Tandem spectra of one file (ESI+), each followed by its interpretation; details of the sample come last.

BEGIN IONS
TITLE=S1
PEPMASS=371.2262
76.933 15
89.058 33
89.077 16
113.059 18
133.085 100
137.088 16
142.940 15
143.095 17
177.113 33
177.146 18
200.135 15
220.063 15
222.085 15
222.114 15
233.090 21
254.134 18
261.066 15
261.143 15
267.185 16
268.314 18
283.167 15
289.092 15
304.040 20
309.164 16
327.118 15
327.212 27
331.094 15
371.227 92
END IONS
Best ion formula, uncertain: C16H35O9+. Much of the strong signal is not assigned to this ion. Observed at 150 s.

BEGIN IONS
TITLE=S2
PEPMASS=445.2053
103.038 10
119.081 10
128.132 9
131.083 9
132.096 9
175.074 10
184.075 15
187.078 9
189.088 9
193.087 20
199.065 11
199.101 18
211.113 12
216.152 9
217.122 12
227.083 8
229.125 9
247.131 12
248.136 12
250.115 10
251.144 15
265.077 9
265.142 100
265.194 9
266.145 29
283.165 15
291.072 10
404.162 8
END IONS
Tentatively dihydrophaseic acid 4-O-glucoside, CC(C=CC1(O)C2(C)COC1(C)CC(OC1OC(CO)C(O)C(O)C1O)C2)=CC(=O)O or a related isomer (C21H32O10, [M+H]+). Observed at 152 s.

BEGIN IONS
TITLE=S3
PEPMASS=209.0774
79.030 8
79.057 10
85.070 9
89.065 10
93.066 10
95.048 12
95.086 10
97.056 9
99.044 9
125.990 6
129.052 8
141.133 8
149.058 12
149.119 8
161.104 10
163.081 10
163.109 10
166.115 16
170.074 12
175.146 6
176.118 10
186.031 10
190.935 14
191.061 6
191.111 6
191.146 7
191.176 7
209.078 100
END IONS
Best ion formula, uncertain: C9H14NaO4+. This ion alone may not settle the call. Observed at 153 s.

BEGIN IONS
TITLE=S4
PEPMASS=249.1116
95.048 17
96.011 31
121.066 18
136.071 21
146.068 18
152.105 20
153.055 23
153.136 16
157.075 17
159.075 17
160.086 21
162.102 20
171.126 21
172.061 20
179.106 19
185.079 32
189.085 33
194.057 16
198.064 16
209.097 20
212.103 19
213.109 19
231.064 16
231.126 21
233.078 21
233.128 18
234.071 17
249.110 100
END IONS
Best ion formula, uncertain: C14H17O4+. Much of the strong signal is not assigned to this ion. Observed at 154 s.

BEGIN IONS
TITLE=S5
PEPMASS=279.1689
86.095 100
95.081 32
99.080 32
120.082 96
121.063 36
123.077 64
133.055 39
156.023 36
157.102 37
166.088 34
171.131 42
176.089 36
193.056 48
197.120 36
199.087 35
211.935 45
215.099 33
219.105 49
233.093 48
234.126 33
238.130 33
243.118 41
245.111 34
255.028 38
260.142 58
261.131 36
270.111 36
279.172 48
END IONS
Best ion formula, uncertain: C15H23N2O3+. Much of the strong signal is not assigned to this ion. Observed at 154 s.

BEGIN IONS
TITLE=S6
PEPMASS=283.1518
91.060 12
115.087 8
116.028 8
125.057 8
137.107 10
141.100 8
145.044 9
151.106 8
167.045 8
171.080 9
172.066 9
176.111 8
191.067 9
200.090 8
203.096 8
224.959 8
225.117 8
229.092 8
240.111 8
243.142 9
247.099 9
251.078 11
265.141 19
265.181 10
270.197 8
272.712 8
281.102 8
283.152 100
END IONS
Best ion formula, uncertain: C15H23O5+. A better scan would help confirm this. Observed at 154 s.

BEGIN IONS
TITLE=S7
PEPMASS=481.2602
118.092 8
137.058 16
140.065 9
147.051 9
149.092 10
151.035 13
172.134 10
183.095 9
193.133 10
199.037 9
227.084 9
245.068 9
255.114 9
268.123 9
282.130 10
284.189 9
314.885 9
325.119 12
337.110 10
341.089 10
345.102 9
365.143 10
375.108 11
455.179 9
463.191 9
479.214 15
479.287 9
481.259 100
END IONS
Best ion formula, uncertain: C20H42NaO11+. This ion alone may not settle the call. Observed at 155 s.

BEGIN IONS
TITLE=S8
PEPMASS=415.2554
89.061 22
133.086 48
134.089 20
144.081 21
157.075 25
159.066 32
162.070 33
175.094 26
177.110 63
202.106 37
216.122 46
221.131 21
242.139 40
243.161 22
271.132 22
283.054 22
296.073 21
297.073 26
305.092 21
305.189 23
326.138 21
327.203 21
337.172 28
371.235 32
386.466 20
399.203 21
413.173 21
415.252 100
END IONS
Best ion formula, uncertain: C18H39O10+. A better scan would help confirm this. Much of the strong signal is not assigned to this ion. Observed at 155 s.

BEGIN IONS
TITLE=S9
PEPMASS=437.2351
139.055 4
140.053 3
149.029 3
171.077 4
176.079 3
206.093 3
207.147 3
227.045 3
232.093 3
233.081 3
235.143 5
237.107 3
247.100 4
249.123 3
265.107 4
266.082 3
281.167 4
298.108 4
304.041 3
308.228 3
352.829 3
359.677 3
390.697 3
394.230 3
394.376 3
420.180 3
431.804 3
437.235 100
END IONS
Composition C18H38NaO10+; not identified further. This ion alone may not settle the call. Observed at 156 s.

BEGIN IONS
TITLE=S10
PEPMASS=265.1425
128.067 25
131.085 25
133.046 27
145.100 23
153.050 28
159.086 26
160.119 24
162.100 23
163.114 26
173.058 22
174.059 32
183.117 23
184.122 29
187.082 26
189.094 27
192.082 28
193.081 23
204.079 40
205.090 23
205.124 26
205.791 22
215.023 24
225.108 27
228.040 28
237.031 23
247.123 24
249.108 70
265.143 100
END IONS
Best ion formula, uncertain: C15H21O4+. Much of the strong signal is not assigned to this ion. Observed at 156 s.

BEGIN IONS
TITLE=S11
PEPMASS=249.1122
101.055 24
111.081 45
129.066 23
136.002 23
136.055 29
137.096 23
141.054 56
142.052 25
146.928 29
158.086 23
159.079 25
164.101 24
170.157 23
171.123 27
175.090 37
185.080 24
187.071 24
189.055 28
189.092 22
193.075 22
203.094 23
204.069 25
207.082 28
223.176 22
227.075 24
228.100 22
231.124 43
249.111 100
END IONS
Best ion formula, uncertain: C14H17O4+. A better scan would help confirm this. Much of the strong signal is not assigned to this ion. Observed at 156 s.

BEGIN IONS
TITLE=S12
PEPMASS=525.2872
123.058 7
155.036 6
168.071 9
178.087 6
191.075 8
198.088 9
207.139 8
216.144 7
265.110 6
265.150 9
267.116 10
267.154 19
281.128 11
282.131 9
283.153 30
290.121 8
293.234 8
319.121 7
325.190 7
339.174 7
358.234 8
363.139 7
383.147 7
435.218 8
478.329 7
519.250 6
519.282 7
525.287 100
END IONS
Best ion formula, uncertain: C22H46NaO12+. This ion alone may not settle the call. Observed at 156 s.

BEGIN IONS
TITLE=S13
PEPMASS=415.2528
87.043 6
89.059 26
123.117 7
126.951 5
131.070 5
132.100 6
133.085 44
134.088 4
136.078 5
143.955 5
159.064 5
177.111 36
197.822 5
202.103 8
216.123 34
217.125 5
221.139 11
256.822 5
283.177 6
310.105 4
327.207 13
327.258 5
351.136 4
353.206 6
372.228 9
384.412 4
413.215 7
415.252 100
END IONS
Likely Nonaethylene glycol, OCCOCCOCCOCCOCCOCCOCCOCCOCCO (C18H38O10, [M+H]+). Observed at 157 s.
Peaks: m/z 415.252 C18H39O10+ (precursor) | m/z 221.139 C10H21O5+ (piece *CCOCCOCCOCCOCCO) | m/z 177.111 C8H17O4+ (piece *CCOCCOCCOCCO) | m/z 159.064 C7H11O4+ | m/z 133.085 C6H13O3+ (piece *CCOCCOCCO) | m/z 131.070 C6H11O3+ | m/z 123.117 C9H15+ | m/z 89.059 C4H9O2+ (piece *CCOCCO) | m/z 87.043 C4H7O2+
Possible structures for C18H38O10 [M+H]+ (probability): 0.80 Nonaethylene glycol, OCCOCCOCCOCCOCCOCCOCCOCCOCCO | 0.08 OCCOCCOCCOCC(COCCO)COCCOCCOCCO | 0.04 COCOCOCCCOCOCCCOCOCCCOCCOCCO | 0.08 other

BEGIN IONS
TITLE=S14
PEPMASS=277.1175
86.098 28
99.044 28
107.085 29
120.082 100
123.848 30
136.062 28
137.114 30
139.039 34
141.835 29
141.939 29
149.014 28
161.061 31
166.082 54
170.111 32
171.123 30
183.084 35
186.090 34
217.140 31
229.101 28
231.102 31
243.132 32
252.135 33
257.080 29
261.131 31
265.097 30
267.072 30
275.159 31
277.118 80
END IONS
Best ion formula, uncertain: C14H17N2O4+. Much of the strong signal is not assigned to this ion. Observed at 158 s.

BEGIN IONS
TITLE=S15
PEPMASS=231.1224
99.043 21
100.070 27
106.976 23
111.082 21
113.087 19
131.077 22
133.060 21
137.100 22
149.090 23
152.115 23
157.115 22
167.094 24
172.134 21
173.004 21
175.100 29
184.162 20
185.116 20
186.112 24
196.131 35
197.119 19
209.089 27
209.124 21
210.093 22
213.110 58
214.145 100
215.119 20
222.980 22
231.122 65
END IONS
Best ion formula, uncertain: C11H19O5+. A better scan would help confirm this. Much of the strong signal is not assigned to this ion. Observed at 159 s.

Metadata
Organism: Homo sapiens
Instrument: maXis
Extract: ethanol-water (1:1)
Material: skin swab, middle finger
Method: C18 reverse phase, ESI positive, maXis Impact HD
Clinical group: healthy
Dataset: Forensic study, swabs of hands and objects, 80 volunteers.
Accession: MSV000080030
